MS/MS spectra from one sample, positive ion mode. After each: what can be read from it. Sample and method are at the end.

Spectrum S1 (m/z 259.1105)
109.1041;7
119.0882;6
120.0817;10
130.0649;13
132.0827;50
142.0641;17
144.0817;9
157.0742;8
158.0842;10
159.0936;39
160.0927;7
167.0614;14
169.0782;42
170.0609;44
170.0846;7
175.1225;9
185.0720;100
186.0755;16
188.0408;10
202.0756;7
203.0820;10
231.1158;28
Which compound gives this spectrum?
Precursor loses CO to 231.1158. Low-mass fragments fit 144.0817 C10H10N+, 120.0817 C8H10N+. Elutes at 235 s.

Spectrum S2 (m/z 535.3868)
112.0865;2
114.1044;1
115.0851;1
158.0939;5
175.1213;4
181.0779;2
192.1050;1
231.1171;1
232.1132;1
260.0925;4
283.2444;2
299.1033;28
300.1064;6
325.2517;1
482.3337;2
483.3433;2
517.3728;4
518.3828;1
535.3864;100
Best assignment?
Fragment formulas: 517.3728 C29H49N4O4+, 260.0925 C14H14NO4+. Likely formula C29H50N4O5 ([M+H]+, ion C29H51N4O5+). Elutes at 236 s.

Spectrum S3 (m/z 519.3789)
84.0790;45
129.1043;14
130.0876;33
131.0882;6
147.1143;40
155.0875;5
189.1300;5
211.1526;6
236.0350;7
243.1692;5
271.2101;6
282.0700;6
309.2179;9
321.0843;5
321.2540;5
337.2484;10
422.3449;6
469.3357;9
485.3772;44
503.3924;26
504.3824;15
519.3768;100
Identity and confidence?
Peaks explained: 422.3449 C29H44NO+, 337.2484 C19H33N2O3+, 321.2540 C19H33N2O2+, 309.2179 C17H29N2O3+, 147.1143 C6H15N2O2+, 130.0876 C6H12NO2+. Ion formula C30H51N2O5+; adduct and structure open. Elutes at 237 s.

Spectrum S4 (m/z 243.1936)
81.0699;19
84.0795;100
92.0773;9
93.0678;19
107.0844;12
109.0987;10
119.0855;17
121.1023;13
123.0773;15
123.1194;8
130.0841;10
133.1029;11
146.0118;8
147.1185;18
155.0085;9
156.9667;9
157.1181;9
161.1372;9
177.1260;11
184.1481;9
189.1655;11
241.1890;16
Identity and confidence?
Low-mass fragments fit 81.0699 C6H9+. Elutes at 239 s.

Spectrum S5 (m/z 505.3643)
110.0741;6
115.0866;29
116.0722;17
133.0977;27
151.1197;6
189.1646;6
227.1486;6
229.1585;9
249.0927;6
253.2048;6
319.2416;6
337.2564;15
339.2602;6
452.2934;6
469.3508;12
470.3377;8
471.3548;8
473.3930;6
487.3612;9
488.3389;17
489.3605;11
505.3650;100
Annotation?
Ion formula C29H49N2O5+; adduct and structure open. Elutes at 242 s.

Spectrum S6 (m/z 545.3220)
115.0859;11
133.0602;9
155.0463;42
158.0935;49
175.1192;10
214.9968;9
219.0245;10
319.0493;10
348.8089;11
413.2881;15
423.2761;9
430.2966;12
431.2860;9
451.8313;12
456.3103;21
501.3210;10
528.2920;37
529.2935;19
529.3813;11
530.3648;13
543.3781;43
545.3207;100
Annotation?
Likely formula C28H46N2O7 ([M+Na]+, ion C28H46N2NaO7+). This scan alone may not settle the call. Elutes at 243 s.

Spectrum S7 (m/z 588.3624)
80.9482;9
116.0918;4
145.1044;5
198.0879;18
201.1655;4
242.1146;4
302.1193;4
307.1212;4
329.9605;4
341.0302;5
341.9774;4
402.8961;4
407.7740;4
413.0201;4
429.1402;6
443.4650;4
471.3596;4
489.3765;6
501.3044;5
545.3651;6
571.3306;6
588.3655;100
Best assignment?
Ion formula C30H51N3NaO7+; adduct and structure open. This scan alone may not settle the call. Elutes at 244 s.

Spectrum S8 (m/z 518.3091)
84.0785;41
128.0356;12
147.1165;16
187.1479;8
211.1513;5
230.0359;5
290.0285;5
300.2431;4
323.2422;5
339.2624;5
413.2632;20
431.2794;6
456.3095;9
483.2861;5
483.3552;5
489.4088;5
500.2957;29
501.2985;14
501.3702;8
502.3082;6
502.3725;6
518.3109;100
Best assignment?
Tentative composition C27H45NNaO7+. Elutes at 249 s.

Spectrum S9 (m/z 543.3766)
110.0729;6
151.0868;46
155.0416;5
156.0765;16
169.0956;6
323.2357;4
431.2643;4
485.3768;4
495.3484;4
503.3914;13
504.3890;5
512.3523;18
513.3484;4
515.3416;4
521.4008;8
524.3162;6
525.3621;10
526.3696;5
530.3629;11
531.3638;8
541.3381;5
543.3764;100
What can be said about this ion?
Tentatively Lys-DCA, CC(CCC(=O)NC(CCCCN)C(=O)O)C1CCC2C3CCC4CC(O)CCC4(C)C3CC(O)C12C or a related isomer (C30H52N2O5, [M+Na]+). Elutes at 255 s.

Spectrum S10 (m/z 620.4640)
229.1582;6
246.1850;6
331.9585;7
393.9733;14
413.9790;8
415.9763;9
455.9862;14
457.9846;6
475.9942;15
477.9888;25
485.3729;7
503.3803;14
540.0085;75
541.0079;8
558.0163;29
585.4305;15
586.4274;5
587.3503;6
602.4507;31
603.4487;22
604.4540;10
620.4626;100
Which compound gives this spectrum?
Likely formula C35H61N3O6 ([M+H]+, ion C35H62N3O6+). Some main peaks are unassigned, so the spectrum may be mixed. Elutes at 257 s.

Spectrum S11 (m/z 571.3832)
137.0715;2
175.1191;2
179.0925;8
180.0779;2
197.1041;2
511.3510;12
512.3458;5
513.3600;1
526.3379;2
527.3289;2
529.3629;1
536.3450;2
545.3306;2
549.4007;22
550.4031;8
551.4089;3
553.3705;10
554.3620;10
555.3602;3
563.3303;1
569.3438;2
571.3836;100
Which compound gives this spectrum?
Ion formula C30H52N4NaO5+; adduct and structure open. Elutes at 257 s.

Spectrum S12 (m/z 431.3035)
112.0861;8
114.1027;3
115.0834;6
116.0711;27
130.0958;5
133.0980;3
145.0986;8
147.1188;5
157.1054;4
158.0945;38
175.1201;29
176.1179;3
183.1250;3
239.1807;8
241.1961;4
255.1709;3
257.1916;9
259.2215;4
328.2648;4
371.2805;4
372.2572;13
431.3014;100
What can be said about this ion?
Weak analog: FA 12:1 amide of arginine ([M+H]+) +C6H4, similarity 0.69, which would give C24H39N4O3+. Low-mass fragments fit 116.0711 C5H10NO2+. Elutes at 258 s.

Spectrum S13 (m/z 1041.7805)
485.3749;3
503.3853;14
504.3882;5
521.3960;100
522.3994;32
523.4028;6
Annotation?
Ion formula C60H105N4O10+; adduct and structure open. This ion alone may not settle the call. Some main peaks are unassigned, so the spectrum may be mixed. Elutes at 267 s.

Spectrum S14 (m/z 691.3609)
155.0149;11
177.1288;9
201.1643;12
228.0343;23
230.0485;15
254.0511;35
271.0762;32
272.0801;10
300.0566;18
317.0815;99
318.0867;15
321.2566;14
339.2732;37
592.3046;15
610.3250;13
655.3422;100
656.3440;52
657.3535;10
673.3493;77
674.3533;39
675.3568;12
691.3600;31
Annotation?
Precursor loses H2O to 673.3493, 2 H2O to 655.3422. Elutes at 269 s.

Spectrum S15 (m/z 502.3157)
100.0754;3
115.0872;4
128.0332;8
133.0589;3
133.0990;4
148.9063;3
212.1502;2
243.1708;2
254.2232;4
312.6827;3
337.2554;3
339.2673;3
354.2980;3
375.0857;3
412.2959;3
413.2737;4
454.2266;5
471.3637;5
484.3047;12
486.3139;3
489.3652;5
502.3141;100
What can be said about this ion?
[M+Na]+ of C27H45NO6; probably Ala-CA, CC(NC(=O)CCC(C)C1CCC2C3C(O)CC4CC(O)CCC4(C)C3CC(O)C12C)C(=O)O or a near isomer. This scan alone may not settle the call. Elutes at 272 s.

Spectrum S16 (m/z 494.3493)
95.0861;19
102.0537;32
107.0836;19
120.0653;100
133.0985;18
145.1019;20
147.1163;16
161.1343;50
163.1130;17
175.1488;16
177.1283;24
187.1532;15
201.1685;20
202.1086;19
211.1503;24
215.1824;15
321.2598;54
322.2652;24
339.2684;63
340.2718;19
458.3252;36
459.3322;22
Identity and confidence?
Tentative composition C28H48NO6+. This ion alone may not settle the call. Elutes at 274 s.

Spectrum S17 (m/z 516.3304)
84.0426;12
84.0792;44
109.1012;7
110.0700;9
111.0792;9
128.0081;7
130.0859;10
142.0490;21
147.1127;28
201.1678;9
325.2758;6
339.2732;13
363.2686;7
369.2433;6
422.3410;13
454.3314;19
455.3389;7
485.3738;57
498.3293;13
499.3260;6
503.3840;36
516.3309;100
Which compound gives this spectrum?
Ion formula C28H47NNaO6+; adduct and structure open. This scan alone may not settle the call. Elutes at 275 s.

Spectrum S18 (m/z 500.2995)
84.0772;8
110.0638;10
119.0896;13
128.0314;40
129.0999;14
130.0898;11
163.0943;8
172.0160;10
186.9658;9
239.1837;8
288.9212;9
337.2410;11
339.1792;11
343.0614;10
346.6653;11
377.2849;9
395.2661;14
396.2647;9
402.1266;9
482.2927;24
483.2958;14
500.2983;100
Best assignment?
Fragments: 377.2849 C25H38NaO+, 128.0314 C3H7NNaO3+. Tentative composition C27H43NNaO6+. Elutes at 278 s.

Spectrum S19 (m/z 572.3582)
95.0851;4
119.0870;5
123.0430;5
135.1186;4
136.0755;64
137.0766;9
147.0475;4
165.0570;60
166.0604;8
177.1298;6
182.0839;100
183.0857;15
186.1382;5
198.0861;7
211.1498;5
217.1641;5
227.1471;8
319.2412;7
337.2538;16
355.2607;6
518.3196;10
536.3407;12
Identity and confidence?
Ion formula C33H50NO7+; adduct and structure open. This scan alone may not settle the call. Elutes at 281 s.

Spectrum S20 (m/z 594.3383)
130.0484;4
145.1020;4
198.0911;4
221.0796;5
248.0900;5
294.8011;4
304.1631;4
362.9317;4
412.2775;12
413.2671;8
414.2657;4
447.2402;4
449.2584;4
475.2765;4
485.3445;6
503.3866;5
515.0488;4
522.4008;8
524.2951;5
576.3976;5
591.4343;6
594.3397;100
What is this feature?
Ion formula C33H49NNaO7+; adduct and structure open. This scan alone may not settle the call. Elutes at 281 s.

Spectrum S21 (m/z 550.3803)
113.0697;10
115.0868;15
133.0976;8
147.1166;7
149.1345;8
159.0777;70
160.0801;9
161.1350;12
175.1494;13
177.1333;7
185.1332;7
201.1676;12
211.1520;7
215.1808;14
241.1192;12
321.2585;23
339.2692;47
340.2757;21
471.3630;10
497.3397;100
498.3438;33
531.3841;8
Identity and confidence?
Low-mass fragments fit 115.0868 C5H11N2O+. Elutes at 287 s.

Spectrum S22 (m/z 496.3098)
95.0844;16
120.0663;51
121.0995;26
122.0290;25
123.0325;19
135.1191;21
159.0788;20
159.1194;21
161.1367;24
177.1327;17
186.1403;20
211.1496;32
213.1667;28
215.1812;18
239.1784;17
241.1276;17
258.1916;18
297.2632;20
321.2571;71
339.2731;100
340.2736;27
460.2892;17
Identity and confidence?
[M+H]+ of C27H45NO5S; probably Cys-UDCA, CC(CCC(=O)NC(CS)C(=O)O)C1CCC2C3C(O)CC4CC(O)CCC4(C)C3CCC12C or a near isomer. Elutes at 288 s.
Ranked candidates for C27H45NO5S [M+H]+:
- Cys-UDCA, CC(CCC(=O)NC(CS)C(=O)O)C1CCC2C3C(O)CC4CC(O)CCC4(C)C3CCC12C (10%)
- other (90%)

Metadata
MS platform: maXis
Run details: run type: standard; material: synthetic conjugated bile acid mixture (bile acids CA, CDCA, DCA, HDCA, UDCA, muricholic acids with amino acids); method: maXis Q-ToF LC-MS/MS
Title: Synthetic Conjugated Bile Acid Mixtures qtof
